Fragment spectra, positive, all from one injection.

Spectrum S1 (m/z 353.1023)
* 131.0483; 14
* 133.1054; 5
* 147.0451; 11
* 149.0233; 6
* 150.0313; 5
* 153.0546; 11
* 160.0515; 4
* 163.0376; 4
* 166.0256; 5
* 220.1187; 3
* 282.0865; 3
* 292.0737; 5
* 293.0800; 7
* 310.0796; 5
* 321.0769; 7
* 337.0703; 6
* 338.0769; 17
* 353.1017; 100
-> Ion C20H17O6+, likely [M+H]+ of C20H16O6; structure open. RT = 296 s

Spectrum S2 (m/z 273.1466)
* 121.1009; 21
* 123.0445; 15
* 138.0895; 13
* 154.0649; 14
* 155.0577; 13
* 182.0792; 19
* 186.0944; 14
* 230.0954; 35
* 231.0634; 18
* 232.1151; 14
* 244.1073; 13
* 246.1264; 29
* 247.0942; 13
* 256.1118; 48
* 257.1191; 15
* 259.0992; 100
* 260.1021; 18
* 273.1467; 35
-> Low-mass fragments fit 123.0445 C7H7O2+, 121.1009 C9H13+. RT = 284 s

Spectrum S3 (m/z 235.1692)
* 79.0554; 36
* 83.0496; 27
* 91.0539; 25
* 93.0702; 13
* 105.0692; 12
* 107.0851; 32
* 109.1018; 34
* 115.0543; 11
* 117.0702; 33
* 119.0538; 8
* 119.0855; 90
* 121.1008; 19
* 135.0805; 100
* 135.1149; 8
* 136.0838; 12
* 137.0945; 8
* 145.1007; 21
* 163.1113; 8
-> Ion C15H23O2+, likely [M+H]+ of C15H22O2; structure open. (p = 0.86). RT = 287 s.
Candidates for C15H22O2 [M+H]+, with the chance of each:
- Polygodial, CC1(C)CCCC2(C)C(C=O)C(C=O)=CCC12, p=0.15
- something else, p=0.85
Peaks:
- 163.1113 = C11H15O+
- 145.1007 = C11H13+
- 135.0805 = C9H11O+
- 121.1008 = C9H13+
- 119.0855 = C9H11+
- 117.0702 = C9H9+
- 115.0543 = C9H7+
- 109.1018 = C8H13+
- 107.0851 = C8H11+
- 105.0692 = C8H9+
- 93.0702 = C7H9+
- 91.0539 = C7H7+
- 83.0496 = C5H7O+

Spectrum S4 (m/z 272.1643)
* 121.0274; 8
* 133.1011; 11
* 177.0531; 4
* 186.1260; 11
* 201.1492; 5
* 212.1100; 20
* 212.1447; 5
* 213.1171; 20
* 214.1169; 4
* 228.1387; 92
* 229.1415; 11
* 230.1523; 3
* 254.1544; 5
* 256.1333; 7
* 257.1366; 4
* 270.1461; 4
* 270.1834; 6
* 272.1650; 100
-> Ion C17H22NO2+, likely [M+H]+ of C17H21NO2; structure open. (p = 0.71). RT = 274 s.
Peaks:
- 272.1650 = C17H22NO2+ (precursor)
- 256.1333 = C16H18NO2+
- 254.1544 = C17H20NO+
- 228.1387 = C15H18NO+
- 133.1011 = C10H13+
- 121.0274 = C7H5O2+

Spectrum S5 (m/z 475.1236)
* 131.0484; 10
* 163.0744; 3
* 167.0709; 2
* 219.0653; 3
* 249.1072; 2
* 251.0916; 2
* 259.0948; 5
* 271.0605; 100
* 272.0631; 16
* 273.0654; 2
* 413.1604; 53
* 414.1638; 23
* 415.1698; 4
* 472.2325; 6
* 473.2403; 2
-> Ion C23H23O11+, likely [M+H]+ of C23H22O11; structure open. Likely class: Flavonoids. (p = 0.78). RT = 279 s.
Peaks:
- 271.0605 = C15H11O5+
- 131.0484 = C9H7O+

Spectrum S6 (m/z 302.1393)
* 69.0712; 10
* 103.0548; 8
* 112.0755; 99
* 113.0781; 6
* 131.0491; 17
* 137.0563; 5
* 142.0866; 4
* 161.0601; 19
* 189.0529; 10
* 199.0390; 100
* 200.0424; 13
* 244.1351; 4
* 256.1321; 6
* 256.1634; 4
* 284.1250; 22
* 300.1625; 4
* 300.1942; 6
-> Tentatively O=C(C1OC1C=Cc1ccc2c(c1)OCO2)N1CCCCC1 or a related isomer (C17H19NO4, [M+H]+). Likely class: Benzodioxoles. (p = 0.67). RT = 285 s.
Candidates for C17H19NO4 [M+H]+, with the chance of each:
- O=C(C1OC1C=Cc1ccc2c(c1)OCO2)N1CCCCC1, p=0.33
- something else, p=0.67
Peaks:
- 199.0390 = C12H7O3+
- 161.0601 = C10H9O2+
- 131.0491 = C9H7O+
- 112.0755 = C6H10NO+
- 103.0548 = C8H7+

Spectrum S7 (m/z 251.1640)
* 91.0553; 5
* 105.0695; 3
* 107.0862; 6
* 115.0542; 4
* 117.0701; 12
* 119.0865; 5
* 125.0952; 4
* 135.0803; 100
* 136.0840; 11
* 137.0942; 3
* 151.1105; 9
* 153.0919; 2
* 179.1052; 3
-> Ion formula probably C15H23O3+. Another ion of the same compound would help confirm this. (p = 0.85). RT = 288 s.
Peaks:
- 135.0803 = C9H11O+
- 125.0952 = C8H13O+
- 117.0701 = C9H9+
- 115.0542 = C9H7+
- 107.0862 = C8H11+

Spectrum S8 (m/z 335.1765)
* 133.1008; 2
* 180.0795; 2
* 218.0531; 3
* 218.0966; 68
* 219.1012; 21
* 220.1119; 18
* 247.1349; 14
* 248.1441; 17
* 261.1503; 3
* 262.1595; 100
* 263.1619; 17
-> [M+H]+ of C21H22N2O2; best candidate, uncertain: CC(C)c1ccc(C2NC(C(=O)O)Cc3c2[nH]c2ccccc32)cc1. Likely class: Harmala alkaloids. (p = 0.60). RT = 294 s.
Candidates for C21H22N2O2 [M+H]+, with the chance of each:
- CC(C)c1ccc(C2NC(C(=O)O)Cc3c2[nH]c2ccccc32)cc1, p=0.60
- something else, p=0.40
Peaks:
- 262.1595 = C19H20N+
- 248.1441 = C18H18N+
- 247.1349 = C18H17N+•
- 220.1119 = C16H14N+
- 218.0966 = C16H12N+

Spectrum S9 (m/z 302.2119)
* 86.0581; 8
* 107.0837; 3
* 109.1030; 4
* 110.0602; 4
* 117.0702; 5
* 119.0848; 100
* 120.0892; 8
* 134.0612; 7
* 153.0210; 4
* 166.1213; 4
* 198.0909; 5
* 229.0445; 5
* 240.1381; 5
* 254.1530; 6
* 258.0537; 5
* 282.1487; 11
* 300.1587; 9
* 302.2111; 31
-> Ion formula probably C19H28NO2+. (p = 0.63). RT = 275 s.
Peaks:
- 302.2111 = C19H28NO2+ (precursor)
- 254.1530 = C17H20NO+
- 240.1381 = C16H18NO+
- 119.0848 = C9H11+
- 117.0702 = C9H9+

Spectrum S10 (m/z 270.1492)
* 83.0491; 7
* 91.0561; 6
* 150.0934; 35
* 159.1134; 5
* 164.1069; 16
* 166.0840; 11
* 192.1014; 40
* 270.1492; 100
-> Ion C17H20NO2+, likely [M+H]+ of C17H19NO2; structure open. (p = 0.85). RT = 281 s.
Candidates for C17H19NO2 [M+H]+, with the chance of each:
- CC(=O)C1=C(C)NC(C)=C(C(C)=O)C1c1ccccc1, p=0.11
- 6-benzyl-7-hydroxy-2,2-dimethyl-1,3-dihydroindolizin-5-one, CC1(C)Cc2cc(O)c(Cc3ccccc3)c(=O)n2C1, p=0.03
- something else, p=0.86
Peaks:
- 270.1492 = C17H20NO2+ (precursor)
- 192.1014 = C11H14NO2+
- 164.1069 = C10H14NO+
- 83.0491 = C5H7O+

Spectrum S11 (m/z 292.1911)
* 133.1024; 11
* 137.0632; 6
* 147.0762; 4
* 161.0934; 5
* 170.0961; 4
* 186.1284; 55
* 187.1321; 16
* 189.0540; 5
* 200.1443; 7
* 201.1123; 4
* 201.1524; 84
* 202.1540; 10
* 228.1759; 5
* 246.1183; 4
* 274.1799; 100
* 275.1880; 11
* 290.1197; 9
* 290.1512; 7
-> Ion formula probably C17H26NO3+. (p = 0.82). RT = 268 s.
Peaks:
- 275.1880 = C17H25NO2+•
- 274.1799 = C17H24NO2+
- 186.1284 = C13H16N+

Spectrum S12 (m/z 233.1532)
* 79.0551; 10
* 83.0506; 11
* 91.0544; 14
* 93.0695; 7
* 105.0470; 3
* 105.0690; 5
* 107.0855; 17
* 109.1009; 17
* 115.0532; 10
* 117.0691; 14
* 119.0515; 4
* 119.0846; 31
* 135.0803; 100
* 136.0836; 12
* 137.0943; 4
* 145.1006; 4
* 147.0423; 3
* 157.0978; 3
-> Ion formula probably C15H21O2+. A better scan would help confirm this. (p = 0.73). RT = 286 s.
Peaks:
- 145.1006 = C11H13+
- 135.0803 = C9H11O+
- 119.0846 = C9H11+
- 117.0691 = C9H9+
- 115.0532 = C9H7+
- 109.1009 = C8H13+
- 107.0855 = C8H11+
- 105.0690 = C8H9+
- 93.0695 = C7H9+
- 91.0544 = C7H7+
- 79.0551 = C6H7+

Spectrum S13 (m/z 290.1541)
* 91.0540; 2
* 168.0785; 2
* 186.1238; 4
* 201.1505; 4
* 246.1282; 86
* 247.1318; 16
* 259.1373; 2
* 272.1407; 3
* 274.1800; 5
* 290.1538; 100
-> Formula candidates: C20H20NO+ 0.97. If right, neutral C20H19NO, [M+H]+. RT = 269 s

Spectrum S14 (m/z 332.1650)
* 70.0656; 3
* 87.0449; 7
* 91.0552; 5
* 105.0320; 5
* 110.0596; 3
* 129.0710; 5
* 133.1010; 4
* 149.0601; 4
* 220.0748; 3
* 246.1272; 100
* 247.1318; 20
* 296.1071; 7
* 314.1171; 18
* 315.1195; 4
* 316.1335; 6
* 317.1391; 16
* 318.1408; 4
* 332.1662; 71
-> Ion C22H22NO2+, likely [M+H]+ of C22H21NO2; structure open. A better scan would help confirm this. (p = 0.86). RT = 282 s.
Peaks:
- 332.1662 = C22H22NO2+ (precursor)
- 316.1335 = C21H18NO2+
- 246.1272 = C18H16N+
- 149.0601 = C9H9O2+
- 133.1010 = C10H13+
- 87.0449 = C4H7O2+

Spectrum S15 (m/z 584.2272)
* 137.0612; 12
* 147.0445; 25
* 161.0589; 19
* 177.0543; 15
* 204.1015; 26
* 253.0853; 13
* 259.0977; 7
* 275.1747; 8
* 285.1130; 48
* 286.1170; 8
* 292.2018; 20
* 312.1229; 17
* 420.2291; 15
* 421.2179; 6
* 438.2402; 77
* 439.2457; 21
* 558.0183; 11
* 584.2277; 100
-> Formula candidates: C26H38N3O10S+ 0.11. RT = 292 s

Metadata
Source given for the study: food metagenome
Acquired on: maXis
Sample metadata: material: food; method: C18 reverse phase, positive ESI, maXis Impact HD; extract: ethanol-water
Data set: GFOP - Food - Plate1-26;28
Keywords: Food, Global FoodOmics, GFOP, Beverage
